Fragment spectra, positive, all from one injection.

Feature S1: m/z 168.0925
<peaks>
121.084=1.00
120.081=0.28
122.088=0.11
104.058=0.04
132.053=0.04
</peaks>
Ion formula probably C9H12NO2+. The selected precursor is its M+2 isotope peak. It comes off at 0.5 min.

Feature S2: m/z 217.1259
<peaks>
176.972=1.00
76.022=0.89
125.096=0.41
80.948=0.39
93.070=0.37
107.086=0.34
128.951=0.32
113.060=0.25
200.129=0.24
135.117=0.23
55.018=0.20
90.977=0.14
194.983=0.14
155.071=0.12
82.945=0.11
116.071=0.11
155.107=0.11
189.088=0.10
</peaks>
Small ions: 155.107 C9H15O2+, 125.096 C8H13O+, 113.060 C6H9O2+, 55.018 C3H3O+. No confident formula. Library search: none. It comes off at 2.7 min.

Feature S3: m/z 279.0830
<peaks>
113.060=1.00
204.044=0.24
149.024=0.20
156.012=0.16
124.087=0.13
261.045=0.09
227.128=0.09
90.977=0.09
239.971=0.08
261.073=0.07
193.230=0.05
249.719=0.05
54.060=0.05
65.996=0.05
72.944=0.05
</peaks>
Ion formula probably C12H16NaO6+. Confidence 0.65. It comes off at 2.9 min.

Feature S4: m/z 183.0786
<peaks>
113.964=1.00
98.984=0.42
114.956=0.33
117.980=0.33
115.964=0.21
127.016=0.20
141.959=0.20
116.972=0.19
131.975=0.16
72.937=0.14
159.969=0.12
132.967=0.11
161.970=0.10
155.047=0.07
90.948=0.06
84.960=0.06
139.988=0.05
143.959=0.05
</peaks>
Losses from the precursor: C4H8 to 127.016. Composition C6H16O4P+; not identified further. Much of the strong signal is not assigned to this ion. It comes off at 3.0 min.

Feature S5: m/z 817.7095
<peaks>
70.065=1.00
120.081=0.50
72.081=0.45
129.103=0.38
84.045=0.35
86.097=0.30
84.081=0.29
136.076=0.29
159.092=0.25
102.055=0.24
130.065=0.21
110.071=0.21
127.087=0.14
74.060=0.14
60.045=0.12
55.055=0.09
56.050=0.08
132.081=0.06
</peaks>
Small ions: 136.076 C8H10NO+, 129.103 C6H13N2O+, 120.081 C8H10N+, 86.097 C5H12N+, 84.081 C5H10N+, 84.045 C4H6NO+, 72.081 C4H10N+, 70.065 C4H8N+. Often a marker: 136.076 (tyrosine immonium), 120.081 (phenylalanine immonium), 86.097 (leucine or isoleucine immonium); isomers are possible. No confident formula. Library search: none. It comes off at 3.8 min.

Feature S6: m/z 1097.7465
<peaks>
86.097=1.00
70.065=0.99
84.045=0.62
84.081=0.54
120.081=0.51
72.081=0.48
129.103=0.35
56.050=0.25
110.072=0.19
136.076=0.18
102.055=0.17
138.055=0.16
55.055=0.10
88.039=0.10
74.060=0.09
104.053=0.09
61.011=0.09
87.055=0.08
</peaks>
Small ions: 129.103 C6H13N2O+, 120.081 C8H10N+, 86.097 C5H12N+, 84.081 C5H10N+, 84.045 C4H6NO+, 72.081 C4H10N+, 70.065 C4H8N+, 56.050 C3H6N+. Often a marker: 120.081 (phenylalanine immonium), 86.097 (leucine or isoleucine immonium), 84.081 (lysine or pipecolate immonium); isomers are possible. No confident formula. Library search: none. It comes off at 3.8 min.

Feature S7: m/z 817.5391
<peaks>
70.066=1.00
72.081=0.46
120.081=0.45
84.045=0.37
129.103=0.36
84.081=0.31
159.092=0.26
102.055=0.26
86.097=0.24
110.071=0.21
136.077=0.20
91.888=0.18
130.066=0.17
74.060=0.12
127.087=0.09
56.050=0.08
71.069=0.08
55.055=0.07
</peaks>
Small ions: 159.092 C10H11N2+, 129.103 C6H13N2O+, 120.081 C8H10N+, 102.055 C4H8NO2+, 84.081 C5H10N+, 84.045 C4H6NO+, 72.081 C4H10N+, 70.066 C4H8N+. Often a marker: 159.092 (tryptophan immonium), 120.081 (phenylalanine immonium), 84.081 (lysine or pipecolate immonium); isomers are possible. No confident formula. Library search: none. It comes off at 4.0 min.

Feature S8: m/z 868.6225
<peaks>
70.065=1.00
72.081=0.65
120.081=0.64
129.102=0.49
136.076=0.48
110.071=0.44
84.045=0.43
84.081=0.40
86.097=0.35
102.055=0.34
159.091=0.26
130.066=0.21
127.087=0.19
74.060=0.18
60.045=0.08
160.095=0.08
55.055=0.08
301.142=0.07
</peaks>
Small ions: 136.076 C8H10NO+, 129.102 C6H13N2O+, 120.081 C8H10N+, 110.071 C5H8N3+, 84.081 C5H10N+, 84.045 C4H6NO+, 72.081 C4H10N+, 70.065 C4H8N+. Often a marker: 136.076 (tyrosine immonium), 120.081 (phenylalanine immonium), 110.071 (histidine immonium); isomers are possible. No confident formula. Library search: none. It comes off at 4.0 min.

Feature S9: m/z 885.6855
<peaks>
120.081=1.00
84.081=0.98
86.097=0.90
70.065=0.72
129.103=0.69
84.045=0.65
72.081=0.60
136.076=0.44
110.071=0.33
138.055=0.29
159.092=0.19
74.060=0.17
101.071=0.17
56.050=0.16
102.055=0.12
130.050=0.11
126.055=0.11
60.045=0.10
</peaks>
Small ions: 136.076 C8H10NO+, 129.103 C6H13N2O+, 120.081 C8H10N+, 86.097 C5H12N+, 84.081 C5H10N+, 84.045 C4H6NO+, 72.081 C4H10N+, 70.065 C4H8N+. Often a marker: 136.076 (tyrosine immonium), 120.081 (phenylalanine immonium), 86.097 (leucine or isoleucine immonium); isomers are possible. No confident formula. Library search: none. It comes off at 4.3 min.

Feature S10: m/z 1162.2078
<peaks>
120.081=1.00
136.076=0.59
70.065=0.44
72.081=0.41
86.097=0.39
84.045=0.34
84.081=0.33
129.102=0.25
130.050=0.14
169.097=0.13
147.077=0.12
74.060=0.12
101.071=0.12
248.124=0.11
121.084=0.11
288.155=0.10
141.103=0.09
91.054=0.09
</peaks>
Small ions: 136.076 C8H10NO+, 129.102 C6H13N2O+, 120.081 C8H10N+, 86.097 C5H12N+, 84.081 C5H10N+, 84.045 C4H6NO+, 72.081 C4H10N+, 70.065 C4H8N+. Often a marker: 136.076 (tyrosine immonium), 120.081 (phenylalanine immonium), 86.097 (leucine or isoleucine immonium); isomers are possible. No confident formula. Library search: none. It comes off at 4.6 min.

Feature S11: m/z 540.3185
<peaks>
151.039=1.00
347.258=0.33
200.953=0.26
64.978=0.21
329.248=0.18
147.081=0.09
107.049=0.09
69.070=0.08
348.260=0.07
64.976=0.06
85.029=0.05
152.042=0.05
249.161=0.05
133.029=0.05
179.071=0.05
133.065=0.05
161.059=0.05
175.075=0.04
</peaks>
Small ions: 107.049 C7H7O+, 85.029 C4H5O2+, 69.070 C5H9+. No confident formula. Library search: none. It comes off at 5.7 min.

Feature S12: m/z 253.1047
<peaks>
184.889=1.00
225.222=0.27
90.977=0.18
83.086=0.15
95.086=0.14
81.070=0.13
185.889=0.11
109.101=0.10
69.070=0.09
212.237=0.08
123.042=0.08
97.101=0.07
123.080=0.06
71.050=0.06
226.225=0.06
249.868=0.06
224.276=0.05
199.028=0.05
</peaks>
Ion formula probably C11H18NaO5+. This spectrum alone may not be enough to confirm it. Much of the strong signal is not assigned to this ion. It comes off at 5.8 min.

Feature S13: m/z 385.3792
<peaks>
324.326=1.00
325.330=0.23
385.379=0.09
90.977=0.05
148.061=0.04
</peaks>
Candidate ion formulas, none certain: C23H49N2O2+ 0.25. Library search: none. It comes off at 5.9 min.

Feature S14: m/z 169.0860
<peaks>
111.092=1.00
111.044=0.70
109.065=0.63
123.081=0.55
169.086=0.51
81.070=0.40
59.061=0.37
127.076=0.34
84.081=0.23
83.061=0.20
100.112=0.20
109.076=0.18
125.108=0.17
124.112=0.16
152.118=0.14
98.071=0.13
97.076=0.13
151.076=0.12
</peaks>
Losses from the precursor: H2O to 151.076, C2H2O to 127.076, CH2O2 to 123.081, C2H4O2 to 109.065. Small ions: 127.076 C7H11O2+, 123.081 C8H11O+, 111.092 C6H11N2+, 111.044 C6H7O2+, 109.076 C6H9N2+, 109.065 C7H9O+, 81.070 C6H9+, 59.061 C2H7N2+. No confident formula. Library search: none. It comes off at 6.7 min.

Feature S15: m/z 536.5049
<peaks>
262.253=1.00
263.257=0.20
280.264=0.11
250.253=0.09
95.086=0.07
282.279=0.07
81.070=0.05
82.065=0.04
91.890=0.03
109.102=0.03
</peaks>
A weak lead: Cer 34:2;O2, C34H65NO3, [M+H]+. Confidence 0.52. It comes off at 7.2 min.

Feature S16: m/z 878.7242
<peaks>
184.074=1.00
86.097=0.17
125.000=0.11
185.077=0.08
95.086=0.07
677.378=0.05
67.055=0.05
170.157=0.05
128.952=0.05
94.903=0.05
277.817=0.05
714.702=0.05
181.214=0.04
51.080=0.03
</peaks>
Small ions: 95.086 C7H11+, 86.097 C5H12N+. No confident formula. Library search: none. It comes off at 7.2 min.

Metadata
Species: Homo sapiens
Acquired on: Q Exactive
Study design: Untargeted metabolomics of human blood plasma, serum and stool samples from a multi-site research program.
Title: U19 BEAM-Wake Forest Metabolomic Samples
